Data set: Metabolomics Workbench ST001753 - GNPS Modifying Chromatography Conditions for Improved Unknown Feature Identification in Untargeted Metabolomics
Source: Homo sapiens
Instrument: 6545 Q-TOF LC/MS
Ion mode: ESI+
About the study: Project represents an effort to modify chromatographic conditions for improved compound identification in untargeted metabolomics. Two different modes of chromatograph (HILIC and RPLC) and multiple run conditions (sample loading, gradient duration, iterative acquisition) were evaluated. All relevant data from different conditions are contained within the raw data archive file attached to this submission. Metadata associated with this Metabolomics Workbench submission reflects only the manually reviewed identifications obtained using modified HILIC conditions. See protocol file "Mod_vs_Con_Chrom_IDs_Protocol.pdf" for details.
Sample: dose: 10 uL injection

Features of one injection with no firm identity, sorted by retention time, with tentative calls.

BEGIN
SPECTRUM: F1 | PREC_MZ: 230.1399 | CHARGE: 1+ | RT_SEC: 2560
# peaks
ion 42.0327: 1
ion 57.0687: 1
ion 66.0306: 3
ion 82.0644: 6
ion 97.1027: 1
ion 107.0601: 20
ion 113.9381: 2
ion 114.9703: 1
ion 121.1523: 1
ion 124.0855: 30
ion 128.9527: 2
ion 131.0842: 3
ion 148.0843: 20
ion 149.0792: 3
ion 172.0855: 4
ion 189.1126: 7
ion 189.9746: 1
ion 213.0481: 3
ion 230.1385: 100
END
The ion is C12H16N5+. This scan alone may not settle the call.

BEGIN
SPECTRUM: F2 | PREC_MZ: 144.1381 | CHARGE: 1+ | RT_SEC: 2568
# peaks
ion 45.0553: 8
ion 57.0689: 72 [C4H9+]
ion 58.0641: 24 [C3H8N+]
ion 60.0804: 66 [C3H10N+]
ion 67.0536: 100 [C5H7+]
ion 67.0843: 2
ion 72.9364: 22
ion 83.9301: 8
ion 85.0629: 15
ion 98.0974: 48
END
Ion C8H18NO+, likely [M+H]+ of C8H17NO; structure open. This scan alone may not settle the call.

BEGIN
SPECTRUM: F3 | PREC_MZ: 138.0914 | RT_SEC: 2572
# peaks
ion 42.0329: 2
ion 43.0178: 8 [C2H3O+]
ion 57.0105: 2
ion 67.0532: 4 [C5H7+]
ion 77.0370: 3
ion 79.0536: 4 [C6H7+]
ion 80.0495: 6 [C5H6N+]
ion 92.0494: 6 [C6H6N+]
ion 94.0644: 4 [C6H8N+]
ion 95.0714: 20
ion 96.0818: 9
ion 110.0619: 4
ion 110.0961: 17 [C7H12N+]
ion 120.0793: 9
ion 121.0880: 76 [C8H11N+•]
ion 136.0566: 2
ion 138.0914: 100 [precursor]
END
Ion C8H12NO+, likely [M+H]+ of C8H11NO; structure open.
Ranked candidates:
  2,4,6-Trimethylpyridine 1-oxide, Cc1cc(C)[n+]([O-])c(C)c1 as [M+H]+ 25%
  1-hydroxy-2,4,5-trimethylpyridin-1-ium, Cc1cc(C)[n+](O)cc1C as [M]+ 13%
  1-hydroxy-2,3,6-trimethylpyridin-1-ium, Cc1ccc(C)[n+](O)c1C as [M]+ 9%
  1-hydroxy-2,3,4-trimethylpyridin-1-ium, Cc1cc[n+](O)c(C)c1C as [M]+ 7%
  2,3,5-trimethyl-1-oxidopyridin-1-ium, Cc1cc(C)c(C)[n+]([O-])c1 as [M+H]+ 4%
  none of these 42%

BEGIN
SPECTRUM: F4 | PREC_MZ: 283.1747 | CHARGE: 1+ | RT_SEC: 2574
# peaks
ion 45.0341: 100 [C2H5O+]
ion 89.0585: 37
ion 96.0552: 9
ion 133.0851: 5 [C6H13O3+]
ion 168.1407: 5
ion 177.0893: 30
ion 236.2341: 2
ion 263.0188: 4
ion 265.2172: 7
END
Tentatively Hexaethylene glycol, OCCOCCOCCOCCOCCOCCO (C12H26O7, [M+H]+). The call may need more than this one scan.
Ranked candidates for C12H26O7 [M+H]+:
  Hexaethylene glycol, OCCOCCOCCOCCOCCOCCO 67%
  none of these 33%

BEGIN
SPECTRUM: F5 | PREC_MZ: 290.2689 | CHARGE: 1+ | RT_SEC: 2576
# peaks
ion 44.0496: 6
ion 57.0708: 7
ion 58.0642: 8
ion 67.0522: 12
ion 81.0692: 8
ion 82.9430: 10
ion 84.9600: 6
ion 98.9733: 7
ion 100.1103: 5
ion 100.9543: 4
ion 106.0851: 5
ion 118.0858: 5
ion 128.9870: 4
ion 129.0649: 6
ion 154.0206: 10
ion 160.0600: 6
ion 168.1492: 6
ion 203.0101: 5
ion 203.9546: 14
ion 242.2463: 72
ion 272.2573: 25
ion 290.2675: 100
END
Ion C16H36NO3+, likely [M+H]+ of C16H35NO3; structure open.

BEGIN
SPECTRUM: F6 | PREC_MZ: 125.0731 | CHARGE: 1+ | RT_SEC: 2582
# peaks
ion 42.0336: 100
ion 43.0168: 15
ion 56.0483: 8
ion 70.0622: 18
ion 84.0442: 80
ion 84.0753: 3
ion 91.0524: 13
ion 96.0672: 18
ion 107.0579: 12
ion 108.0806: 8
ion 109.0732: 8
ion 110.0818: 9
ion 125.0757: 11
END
Unknown.

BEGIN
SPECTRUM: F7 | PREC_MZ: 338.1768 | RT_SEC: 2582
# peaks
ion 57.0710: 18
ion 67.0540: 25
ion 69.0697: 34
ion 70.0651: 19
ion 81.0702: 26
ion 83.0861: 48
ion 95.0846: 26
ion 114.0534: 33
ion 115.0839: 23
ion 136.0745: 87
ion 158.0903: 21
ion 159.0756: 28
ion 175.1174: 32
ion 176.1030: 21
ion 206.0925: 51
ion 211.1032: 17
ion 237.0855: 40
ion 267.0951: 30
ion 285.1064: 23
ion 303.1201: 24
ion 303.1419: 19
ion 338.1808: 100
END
Low-mass fragments fit 83.0861 C6H11+, 81.0702 C6H9+, 70.0651 C4H8N+, 69.0697 C5H9+, 67.0540 C5H7+.

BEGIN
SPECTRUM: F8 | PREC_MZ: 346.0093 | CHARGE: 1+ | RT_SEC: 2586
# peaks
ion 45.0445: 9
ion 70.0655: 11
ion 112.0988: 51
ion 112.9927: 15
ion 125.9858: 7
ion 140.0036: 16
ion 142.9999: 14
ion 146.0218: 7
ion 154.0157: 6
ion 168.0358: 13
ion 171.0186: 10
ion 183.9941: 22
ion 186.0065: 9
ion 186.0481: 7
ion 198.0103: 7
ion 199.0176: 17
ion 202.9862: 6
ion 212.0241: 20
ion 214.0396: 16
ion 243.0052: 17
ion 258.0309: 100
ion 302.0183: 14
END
Precursor loses CO2 to 302.0183. Low-mass fragments fit 70.0655 C4H8N+.

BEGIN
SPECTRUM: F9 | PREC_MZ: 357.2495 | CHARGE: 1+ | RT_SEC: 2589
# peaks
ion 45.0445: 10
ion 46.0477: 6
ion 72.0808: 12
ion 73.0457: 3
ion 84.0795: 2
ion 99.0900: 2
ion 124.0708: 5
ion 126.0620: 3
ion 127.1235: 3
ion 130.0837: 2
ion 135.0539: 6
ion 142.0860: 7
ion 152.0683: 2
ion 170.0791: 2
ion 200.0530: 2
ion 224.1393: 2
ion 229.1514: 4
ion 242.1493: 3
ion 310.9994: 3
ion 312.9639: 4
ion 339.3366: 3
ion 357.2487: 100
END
Low-mass fragments fit 142.0860 C7H12NO2+, 127.1235 C7H15N2+, 72.0808 C4H10N+. Candidate ion formulas, none certain: C17H33N4O4+ (score 0.09, explains 50%).

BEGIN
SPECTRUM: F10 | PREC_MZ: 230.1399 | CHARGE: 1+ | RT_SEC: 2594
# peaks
ion 42.0344: 16 [C2H4N+]
ion 44.0494: 1 [C2H6N+]
ion 57.0702: 6 [C4H9+]
ion 59.0597: 13 [C2H7N2+]
ion 62.0603: 5
ion 62.0838: 1
ion 85.0780: 2
ion 85.1018: 1
ion 86.0621: 2
ion 92.0576: 3
ion 107.0606: 12 [C6H7N2+]
ion 119.0855: 2 [C9H11+]
ion 124.0880: 7
ion 147.0897: 1
ion 148.0871: 11 [C8H10N3+]
ion 149.0787: 6
ion 150.0518: 1
ion 189.1133: 5 [C10H13N4+]
ion 230.1411: 100 [precursor]
END
Tentative composition C12H16N5+.

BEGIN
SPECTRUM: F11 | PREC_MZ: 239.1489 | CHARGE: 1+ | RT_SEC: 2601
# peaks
ion 43.0167: 3
ion 45.0341: 100 [C2H5O+]
ion 81.0337: 3
ion 89.0613: 21
ion 95.0840: 9
ion 96.9794: 8
ion 97.0633: 11
ion 133.0860: 9 [C6H13O3+]
ion 178.0481: 2
END
Ion C10H23O6+, likely [M+H]+ of C10H22O6; structure open. This scan alone may not settle the call.
Ranked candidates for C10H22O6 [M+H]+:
  pentaethylene glycol, OCCOCCOCCOCCOCCO 46%
  none of these 54%

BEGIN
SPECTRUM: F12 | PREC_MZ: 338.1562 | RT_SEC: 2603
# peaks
ion 43.0179: 15 [C2H3O+]
ion 70.0659: 29 [C4H8N+]
ion 71.0862: 12 [C5H11+]
ion 83.0857: 13 [C6H11+]
ion 89.0597: 12 [C4H9O2+]
ion 95.0858: 17 [C7H11+]
ion 97.1018: 17 [C7H13+]
ion 110.0591: 24 [C6H8NO+]
ion 112.0376: 12
ion 113.0706: 24 [C5H9N2O+]
ion 123.1159: 10 [C9H15+]
ion 159.0762: 37 [C6H11N2O3+]
ion 177.1609: 12
ion 193.0963: 12 [C10H13N2O2+]
ion 205.0926: 12
ion 211.1054: 15
ion 237.0861: 100 [C11H13N2O4+]
ion 254.1133: 30 [C11H16N3O4+]
ion 257.1154: 13
ion 267.0961: 26 [C12H15N2O5+]
ion 303.1180: 37 [C12H19N2O7+]
ion 321.1459: 12
END
Ion C12H24N3O8+, likely [M+H]+ of C12H23N3O8; structure open.
Ranked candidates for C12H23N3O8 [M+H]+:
  NC(=O)NCCCC(NCC(=O)C(O)C(O)C(O)CO)C(=O)O (in silico) 11%
  NC(=O)NCCCC(NCC1(O)OC(CO)C(O)C1O)C(=O)O (in silico) 3%
  none of these 86%

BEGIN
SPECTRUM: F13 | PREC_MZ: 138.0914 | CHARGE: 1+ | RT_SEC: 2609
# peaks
ion 41.0377: 5 [C3H5+]
ion 69.0698: 5 [C5H9+]
ion 79.0551: 4 [C6H7+]
ion 80.0480: 2
ion 91.0534: 4 [C7H7+]
ion 93.0684: 15
ion 95.0745: 22
ion 95.1032: 1
ion 96.0801: 18 [C6H10N+]
ion 110.0943: 4
ion 121.0888: 35 [C8H11N+•]
ion 121.1475: 1
ion 135.9385: 2
ion 138.0905: 100 [precursor]
END
The ion is C8H12NO+. This scan alone may not settle the call.

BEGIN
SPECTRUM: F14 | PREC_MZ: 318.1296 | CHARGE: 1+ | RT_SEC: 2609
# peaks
ion 68.0468: 22
ion 69.0699: 29 [C5H9+]
ion 74.0603: 23 [C3H8NO+]
ion 81.0316: 20 [C3H3N3+•]
ion 83.0599: 13 [C4H7N2+]
ion 95.0613: 57
ion 99.0451: 40
ion 110.0686: 16
ion 112.0864: 12 [C5H10N3+]
ion 113.0580: 12
ion 122.0722: 19 [C8H10O+•]
ion 156.0733: 18
ion 157.0951: 13
ion 174.1005: 35
ion 190.0969: 81 [C10H12N3O+]
ion 194.0927: 11 [C9H12N3O2+]
ion 220.1090: 38
ion 238.1173: 100 [C11H16N3O3+]
ion 256.1274: 16
ion 272.0479: 23
ion 273.2199: 35
ion 282.1063: 12
END
Ion C12H20N3O7+, likely [M+H]+ of C12H19N3O7; structure open. This scan alone may not settle the call.
Ranked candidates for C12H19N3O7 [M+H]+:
  <small>D</small>-Fructose-<small>L</small>-histidine, O=C(O)C(Cc1cnc[nH]1)NCC(=O)C(O)C(O)C(O)CO 13%
  N-(1-Deoxy-1-fructosyl)histidine, O=C(O)C(Cc1c[nH]cn1)NCC1(O)OC(CO)C(O)C1O 7%
  none of these 80%

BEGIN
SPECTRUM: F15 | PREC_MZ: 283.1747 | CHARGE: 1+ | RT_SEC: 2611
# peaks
ion 45.0343: 100 [C2H5O+]
ion 73.0645: 2
ion 84.0787: 4
ion 89.0593: 49 [C4H9O2+]
ion 133.0853: 10 [C6H13O3+]
ion 177.0883: 7
ion 209.1051: 4
ion 211.1822: 12
ion 265.1934: 5
ion 267.0778: 5
ion 267.1012: 5
END
Likely Hexaethylene glycol, OCCOCCOCCOCCOCCOCCO (C12H26O7, [M+H]+). Class: Organooxygen compounds. This scan alone may not settle the call.
Ranked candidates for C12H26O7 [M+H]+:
  Hexaethylene glycol, OCCOCCOCCOCCOCCOCCO 81%
  none of these 19%

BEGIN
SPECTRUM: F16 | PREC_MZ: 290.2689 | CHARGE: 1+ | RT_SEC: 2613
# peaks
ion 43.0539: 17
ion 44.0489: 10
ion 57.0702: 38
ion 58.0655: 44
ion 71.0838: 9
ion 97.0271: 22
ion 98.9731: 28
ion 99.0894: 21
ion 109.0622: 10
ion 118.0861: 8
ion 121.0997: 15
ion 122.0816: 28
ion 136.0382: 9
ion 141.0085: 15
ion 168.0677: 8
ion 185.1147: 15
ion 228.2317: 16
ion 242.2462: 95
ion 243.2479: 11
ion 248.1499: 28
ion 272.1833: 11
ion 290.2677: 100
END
Tentative composition C16H36NO3+.

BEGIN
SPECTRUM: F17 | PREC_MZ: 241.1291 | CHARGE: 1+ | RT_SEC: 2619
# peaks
ion 46.0355: 9
ion 69.0698: 6 [C5H9+]
ion 83.0811: 4
ion 95.0592: 14
ion 100.1120: 16 [C6H14N+]
ion 124.0869: 100 [C6H10N3+]
ion 126.1045: 3
ion 136.0871: 23 [C7H10N3+]
ion 170.0955: 19
ion 178.0966: 13 [C9H12N3O+]
ion 180.1111: 15
ion 195.1192: 14
ion 198.2215: 9
ion 214.0845: 15
END
Ion C10H17N4O3+, likely [M+H]+ of C10H16N4O3; structure open.
Ranked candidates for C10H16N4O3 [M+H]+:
  Balenine, Cn1cnc(CC(NC(=O)CCN)C(=O)O)c1 14%
  2-(3-aminopropanoylamino)-4-(1H-imidazol-5-yl)butanoic acid, NCCC(=O)NC(CCc1cnc[nH]1)C(=O)O 8%
  COC(=O)CNC(=O)C(N)Cc1cn(C)cn1 (in silico) 4%
  Anserine, Cn1cncc1CC(NC(=O)CCN)C(=O)O 3%
  CC(N)C(=O)NC(Cc1cn(C)cn1)C(=O)O (in silico) 3%
  none of these 68%

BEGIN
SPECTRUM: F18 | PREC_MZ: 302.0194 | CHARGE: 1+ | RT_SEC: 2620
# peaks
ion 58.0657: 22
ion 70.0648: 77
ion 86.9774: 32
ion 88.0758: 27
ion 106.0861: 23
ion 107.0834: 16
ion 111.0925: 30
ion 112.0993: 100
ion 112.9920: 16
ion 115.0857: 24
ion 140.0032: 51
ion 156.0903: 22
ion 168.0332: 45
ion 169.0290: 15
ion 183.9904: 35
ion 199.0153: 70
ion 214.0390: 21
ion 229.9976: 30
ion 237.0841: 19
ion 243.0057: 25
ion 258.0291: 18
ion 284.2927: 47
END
Precursor loses CO2 to 258.0291. Low-mass fragments fit 88.0758 C4H10NO+, 70.0648 C4H8N+, 58.0657 C3H8N+.

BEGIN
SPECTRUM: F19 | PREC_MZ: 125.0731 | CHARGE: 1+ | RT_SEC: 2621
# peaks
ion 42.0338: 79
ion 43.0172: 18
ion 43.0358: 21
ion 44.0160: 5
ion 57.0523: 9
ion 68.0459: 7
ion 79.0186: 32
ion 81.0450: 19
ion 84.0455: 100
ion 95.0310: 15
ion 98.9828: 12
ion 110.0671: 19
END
Low-mass fragments fit 81.0450 C4H5N2+.

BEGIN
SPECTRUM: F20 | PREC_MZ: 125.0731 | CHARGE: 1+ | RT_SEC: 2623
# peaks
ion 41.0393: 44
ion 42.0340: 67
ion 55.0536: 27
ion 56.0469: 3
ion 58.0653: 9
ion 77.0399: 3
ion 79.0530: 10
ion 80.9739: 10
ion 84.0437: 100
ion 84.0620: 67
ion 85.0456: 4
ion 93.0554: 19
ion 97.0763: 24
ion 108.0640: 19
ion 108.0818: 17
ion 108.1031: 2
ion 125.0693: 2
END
Low-mass fragments fit 97.0763 C5H9N2+, 42.0340 C2H4N+.

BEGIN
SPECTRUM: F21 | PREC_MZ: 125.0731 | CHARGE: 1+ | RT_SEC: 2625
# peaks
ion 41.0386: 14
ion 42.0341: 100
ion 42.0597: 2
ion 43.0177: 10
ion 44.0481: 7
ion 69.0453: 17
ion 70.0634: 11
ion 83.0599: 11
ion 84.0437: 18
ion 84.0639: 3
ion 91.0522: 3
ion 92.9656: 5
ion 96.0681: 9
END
Low-mass fragments fit 69.0453 C3H5N2+, 42.0341 C2H4N+.

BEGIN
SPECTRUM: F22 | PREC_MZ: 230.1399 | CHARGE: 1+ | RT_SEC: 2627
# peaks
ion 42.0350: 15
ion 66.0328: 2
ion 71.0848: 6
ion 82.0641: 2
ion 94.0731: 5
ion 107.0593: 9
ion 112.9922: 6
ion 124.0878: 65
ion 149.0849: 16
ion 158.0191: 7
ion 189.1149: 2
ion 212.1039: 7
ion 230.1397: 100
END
Tentative composition C12H16N5+. This scan alone may not settle the call.
